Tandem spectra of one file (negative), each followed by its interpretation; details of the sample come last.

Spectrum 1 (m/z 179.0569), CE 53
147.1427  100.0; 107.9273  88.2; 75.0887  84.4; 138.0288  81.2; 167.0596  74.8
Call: Best ion formula, uncertain: C7H7N4O2-. Much of the strong signal is not assigned to this ion. It comes off at 1017 s.

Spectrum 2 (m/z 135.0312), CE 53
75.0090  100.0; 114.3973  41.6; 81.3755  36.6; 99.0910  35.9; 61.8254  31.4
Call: Best ion formula, uncertain: C5H3N4O-. A better scan would help confirm this. Much of the strong signal is not assigned to this ion. It comes off at 1020 s.

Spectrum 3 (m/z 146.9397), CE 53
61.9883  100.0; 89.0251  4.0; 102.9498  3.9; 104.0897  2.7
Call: Likely inorganic or metal-containing ion. A better scan would help confirm this. (p = 0.78) The spectrum may be mixed. It comes off at 1020 s.

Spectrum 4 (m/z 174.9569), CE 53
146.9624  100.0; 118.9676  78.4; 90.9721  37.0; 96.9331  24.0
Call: Likely inorganic or metal-containing ion. A better scan would help confirm this. (p = 0.78). It comes off at 1023 s.

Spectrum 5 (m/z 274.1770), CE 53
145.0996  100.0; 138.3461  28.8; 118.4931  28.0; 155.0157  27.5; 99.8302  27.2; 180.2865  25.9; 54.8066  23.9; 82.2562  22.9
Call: Best ion formula, uncertain: C12H24N3O4-. A better scan would help confirm this. Much of the strong signal is not assigned to this ion. It comes off at 1017 s.

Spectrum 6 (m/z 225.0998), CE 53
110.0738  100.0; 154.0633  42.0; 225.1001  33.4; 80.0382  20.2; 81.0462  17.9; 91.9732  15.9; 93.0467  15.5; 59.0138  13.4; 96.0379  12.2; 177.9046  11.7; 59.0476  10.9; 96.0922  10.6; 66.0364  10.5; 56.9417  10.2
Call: [M-H]- of C9H14N4O3, probably Carnosine, NCCC(=O)NC(Cc1cnc[nH]1)C(=O)O. Class: Peptidomimetics. (p = 0.84) The spectrum may be mixed. It comes off at 1013 s.
Assigned peaks: 225.1001 = C9H13N4O3- (precursor) | 154.0633 = C6H8N3O2- (piece *NC(Cc1cnc[nH]1)C(=O)O) | 93.0467 = C5H5N2- loss of C4H8N2O3 | 81.0462 = C4H5N2- (piece *Cc1cnc[nH]1) | 80.0382 = C4H4N2-• | 59.0138 = C2H3O2- acetate or sugar cross-ring ion
Structure candidates for C9H14N4O3 [M-H]-, most likely first: Carnosine, NCCC(=O)NC(Cc1cnc[nH]1)C(=O)O, p=84% | something else, p=16%

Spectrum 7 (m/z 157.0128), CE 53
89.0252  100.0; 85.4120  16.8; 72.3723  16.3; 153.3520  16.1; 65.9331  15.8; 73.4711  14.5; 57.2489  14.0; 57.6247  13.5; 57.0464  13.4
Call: Best ion formula, uncertain: C5H2N4NaO-. This ion alone may not settle the call. Much of the strong signal is not assigned to this ion. It comes off at 1027 s.

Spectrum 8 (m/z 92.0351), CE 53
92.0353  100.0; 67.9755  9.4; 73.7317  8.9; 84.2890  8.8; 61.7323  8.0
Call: Best ion formula, uncertain: C2H6NO3-. A better scan would help confirm this. It comes off at 1013 s.

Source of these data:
Species: Rattus norvegicus
Mass spectrometer: Thermo Q Exactive Orbitrap
Time: 3 weeks treatment
Treatment: vehicle (saline)
Health: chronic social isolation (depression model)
Material: serum
Run details: group: Chronic social isolation; chromatography: HILIC; SeQuant ZIC-HILIC (150 x 2.1mm,5um)
Project: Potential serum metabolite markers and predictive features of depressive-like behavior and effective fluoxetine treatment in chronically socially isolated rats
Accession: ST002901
